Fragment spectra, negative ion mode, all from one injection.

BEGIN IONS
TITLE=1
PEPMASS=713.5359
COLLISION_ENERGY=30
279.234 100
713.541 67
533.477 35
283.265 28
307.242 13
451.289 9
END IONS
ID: Candidate ion formulas, none certain: C37H78O10P-, score 0.68. If C37H78O10P-: fragment formulas: 533.477 C31H65O6-, 283.265 C18H35O2-, 279.234 C18H31O2-. Observed at 633 s.

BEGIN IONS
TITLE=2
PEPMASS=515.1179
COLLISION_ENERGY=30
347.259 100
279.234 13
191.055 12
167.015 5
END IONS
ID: Composition C25H23O12-; not identified further. A better scan would help confirm this. Much of the strong signal is not assigned to this ion. The spectrum may be mixed. Observed at 540 s.

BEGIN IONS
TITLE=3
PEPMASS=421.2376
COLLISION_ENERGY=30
185.022 100 C4H10O6P-
167.012 31 C4H8O5P-
110.983 21
387.659 11
END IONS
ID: C20H38O7P-; most likely C20H39O7P as [M-H]-. No structure assigned. A better scan would help confirm this. Observed at 526 s.
Possible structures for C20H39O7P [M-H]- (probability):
  CCCCCCC=CCCCCCCCC(=O)OCC(O)COP(=O)(O)OC (in silico), p=0.10
  none of these, p=0.90

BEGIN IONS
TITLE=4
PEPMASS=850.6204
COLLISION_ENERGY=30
814.640 100 C46H88NO10- (HCl lost)
850.613 82 precursor
410.369 73
814.657 60
850.632 46
END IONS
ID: Best ion formula, uncertain: C46H89ClNO10-. This ion alone may not settle the call. Observed at 642 s.

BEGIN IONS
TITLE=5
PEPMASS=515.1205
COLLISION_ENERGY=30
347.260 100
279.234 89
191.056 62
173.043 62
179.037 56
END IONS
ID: Composition C25H23O12-; not identified further. A better scan would help confirm this. Much of the strong signal is not assigned to this ion. Observed at 568 s.

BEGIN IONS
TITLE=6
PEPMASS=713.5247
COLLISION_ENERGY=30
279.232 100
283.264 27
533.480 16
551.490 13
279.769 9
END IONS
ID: Candidate ion formulas, none certain: C39H74N2O7P-, score 0.51. Top candidate: [M-H]- of C39H75N2O7P. If C39H74N2O7P-: fragments: 551.490 C30H68N2O4P-, 283.264 C18H35O2-, 279.232 C18H31O2-. Observed at 639 s.

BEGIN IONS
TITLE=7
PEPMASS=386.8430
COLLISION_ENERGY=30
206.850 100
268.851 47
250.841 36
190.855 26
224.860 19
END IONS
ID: Reads as inorganic or metal-containing ion. Observed at 708 s.

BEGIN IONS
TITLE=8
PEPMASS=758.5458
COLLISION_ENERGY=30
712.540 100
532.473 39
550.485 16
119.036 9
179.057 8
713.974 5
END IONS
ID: Composition C41H76NO11-; not identified further. A better scan would help confirm this. Observed at 615 s.

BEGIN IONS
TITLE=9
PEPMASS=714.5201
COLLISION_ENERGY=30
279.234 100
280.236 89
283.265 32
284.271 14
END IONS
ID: Lipid PA 37:2 (C40H75O8P, [M-H]-); chains and positions are not fixed. What was isolated is the M+1 isotope of that ion. Observed at 568 s.

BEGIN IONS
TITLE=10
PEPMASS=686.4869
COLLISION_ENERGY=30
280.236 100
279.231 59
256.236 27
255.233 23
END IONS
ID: Composition C38H70O8P-; not identified further. What was isolated is the M+1 isotope of that ion. Observed at 652 s.

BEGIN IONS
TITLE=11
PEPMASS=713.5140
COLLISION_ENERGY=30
279.234 100 C18H31O2-
283.265 24 C18H35O2-
713.516 22 precursor
451.289 12
END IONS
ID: [M-H]- of C40H75O8P; probably CCCCCC=CCC=CCCCCCCCC(=O)OC(COC(=O)CCCCCCCCCCCCCCCCC)COP(=O)(O)OC or a near isomer. Likely class: Glycerophospholipids. Observed at 563 s.
Possible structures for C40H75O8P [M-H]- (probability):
  CCCCCC=CCC=CCCCCCCCC(=O)OC(COC(=O)CCCCCCCCCCCCCCCCC)COP(=O)(O)OC, p=0.38
  CCCCC=CCC=CCCCCCCCC(=O)OC(COC(=O)CCCCCCCCCCCCCCCCCC)COP(=O)(O)OC, p=0.04
  none of these, p=0.58

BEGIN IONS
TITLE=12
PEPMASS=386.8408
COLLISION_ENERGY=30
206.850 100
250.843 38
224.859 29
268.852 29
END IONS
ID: Reads as inorganic or metal-containing ion. Observed at 700 s.

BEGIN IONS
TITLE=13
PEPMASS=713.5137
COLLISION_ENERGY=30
279.233 100 C18H31O2-
283.263 22 C18H35O2-
713.518 10 precursor
280.055 6
165.827 4
END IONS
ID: Tentatively CCCCCC=CCC=CCCCCCCCC(=O)OC(COC(=O)CCCCCCCCCCCCCCCCC)COP(=O)(O)OC or a related isomer (C40H75O8P, [M-H]-). Observed at 532 s.
Possible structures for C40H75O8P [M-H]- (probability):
  CCCCCC=CCC=CCCCCCCCC(=O)OC(COC(=O)CCCCCCCCCCCCCCCCC)COP(=O)(O)OC, p=0.60
  CCCCCC=CCC=CCCCCCCCC(=O)OC(COC(=O)CCCCCCCCCCCCCCCC)COP(=O)(O)OCC, p=0.04
  CCCCCC=CCC=CCCCCCCCC(=O)OC(COC(=O)CCCCCCCCCCCCCCC)COP(=O)(O)OCCC, p=0.03
  none of these, p=0.33

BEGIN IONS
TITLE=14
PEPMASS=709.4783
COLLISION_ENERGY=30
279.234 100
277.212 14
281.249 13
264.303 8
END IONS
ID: Best ion formula, uncertain: C38H71NaO8P-. This ion alone may not settle the call. Observed at 584 s.

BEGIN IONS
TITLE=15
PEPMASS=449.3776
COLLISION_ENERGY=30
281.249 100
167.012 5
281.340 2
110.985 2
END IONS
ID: Candidate ion formulas, none certain: C27H49N2O3-, score 0.12. The spectrum may be mixed. Observed at 534 s.

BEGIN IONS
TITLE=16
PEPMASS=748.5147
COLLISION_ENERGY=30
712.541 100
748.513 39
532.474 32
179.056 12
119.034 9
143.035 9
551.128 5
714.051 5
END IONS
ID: Composition C40H75ClNO9-; not identified further. This ion alone may not settle the call. Observed at 636 s.

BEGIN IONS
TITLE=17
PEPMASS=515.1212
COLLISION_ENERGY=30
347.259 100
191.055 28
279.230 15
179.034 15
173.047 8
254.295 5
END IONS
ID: Composition C25H23O12-; not identified further. A better scan would help confirm this. Much of the strong signal is not assigned to this ion. The spectrum may be mixed. Observed at 554 s.

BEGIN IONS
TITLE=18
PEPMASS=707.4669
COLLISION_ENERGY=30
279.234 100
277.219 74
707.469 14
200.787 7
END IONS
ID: Best ion formula, uncertain: C40H68O8P-. A better scan would help confirm this. Observed at 543 s.

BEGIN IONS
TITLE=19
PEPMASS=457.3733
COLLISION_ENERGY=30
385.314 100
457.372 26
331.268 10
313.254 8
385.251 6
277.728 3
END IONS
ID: Candidate ion formulas, none certain: C27H53O3S-, score 0.21. Observed at 604 s.

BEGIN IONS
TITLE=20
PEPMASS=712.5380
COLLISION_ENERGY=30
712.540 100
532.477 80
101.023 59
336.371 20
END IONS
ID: Composition C40H74NO9-; not identified further. A better scan would help confirm this. Observed at 616 s.

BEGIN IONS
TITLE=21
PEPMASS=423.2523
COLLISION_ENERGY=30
255.233 100 C16H31O2- (C4H9O5P lost)
167.011 6 C4H8O5P-
255.320 3
110.985 2
END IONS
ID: Tentatively CCCCCCCCCCCCCCCC(=O)OCC(O)COP(=O)(O)OC or a related isomer (C20H41O7P, [M-H]-). Likely class: Glycerophospholipids. Observed at 529 s.
Possible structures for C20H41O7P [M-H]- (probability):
  CCCCCCCCCCCCCCCC(=O)OCC(O)COP(=O)(O)OC, p=0.55
  CCCCCCCCCCCCCCCC(=O)OC(CO)COP(=O)(O)OC (in silico), p=0.04
  (2-methoxy-3-phosphonooxypropyl) hexadecanoate, CCCCCCCCCCCCCCCC(=O)OCC(COP(=O)(O)O)OC, p=0.04
  none of these, p=0.37

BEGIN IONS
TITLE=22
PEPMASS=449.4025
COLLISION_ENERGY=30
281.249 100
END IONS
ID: Candidate ion formulas, none certain: C29H53O3-, score 0.37. The spectrum may be mixed. Observed at 529 s.

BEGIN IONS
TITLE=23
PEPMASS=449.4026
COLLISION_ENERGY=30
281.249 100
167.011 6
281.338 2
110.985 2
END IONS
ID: Candidate ion formulas, none certain: C29H53O3-, score 0.35. The spectrum may be mixed. Observed at 540 s.

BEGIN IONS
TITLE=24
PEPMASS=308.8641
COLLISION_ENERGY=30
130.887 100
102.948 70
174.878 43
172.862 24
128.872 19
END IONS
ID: Reads as inorganic or metal-containing ion. Observed at 716 s.

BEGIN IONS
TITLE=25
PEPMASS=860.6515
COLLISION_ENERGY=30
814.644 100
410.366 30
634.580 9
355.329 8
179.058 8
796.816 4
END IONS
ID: Composition C47H90NO12-; not identified further. Observed at 630 s.

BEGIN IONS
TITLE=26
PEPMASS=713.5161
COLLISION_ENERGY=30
279.233 100 C18H31O2-
283.264 37 C18H35O2-
451.288 13
713.523 12
628.926 6
END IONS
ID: [M-H]- of C40H75O8P; probably CCCCCC=CCC=CCCCCCCCC(=O)OC(COC(=O)CCCCCCCCCCCCCCCCC)COP(=O)(O)OC or a near isomer. Likely class: Glycerophospholipids. Observed at 596 s.
Possible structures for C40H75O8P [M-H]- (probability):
  CCCCCC=CCC=CCCCCCCCC(=O)OC(COC(=O)CCCCCCCCCCCCCCCCC)COP(=O)(O)OC, p=0.38
  CCCCC=CCC=CCCCCCCCC(=O)OC(COC(=O)CCCCCCCCCCCCCCCCCC)COP(=O)(O)OC, p=0.04
  none of these, p=0.58

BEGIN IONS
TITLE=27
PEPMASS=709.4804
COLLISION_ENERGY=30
279.233 100 C18H31O2-
349.278 19
193.051 17
347.260 12 C22H35O3-
573.733 8
END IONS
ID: Best ion formula, uncertain: C40H70O8P-. Observed at 548 s.
Possible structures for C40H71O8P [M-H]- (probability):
  CCCCC=CCC=CCCCCCCCC(=O)OCC(COP(=O)(O)OCC)OC(=O)CCCCCCCC=CCC=CCCCCC, p=0.20
  none of these, p=0.80

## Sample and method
Organism: Ipomoea batatas
MS platform: Shimadzu LCMS-9030
Preparation in this study: Leaves ground in liquid nitrogen, extracted with 80% ice-cold methanol, sonicated, centrifuged, filtered (0.22 µm). Reversed-phase C18 UHPLC, Shimadzu LCMS-9030 qTOF, negative mode.
Sample: extract: 80% methanol; strain: Blesbok; material: leaves; method: reversed-phase C18, negative mode, Shimadzu LCMS-9030 qTOF; number: 3
Title: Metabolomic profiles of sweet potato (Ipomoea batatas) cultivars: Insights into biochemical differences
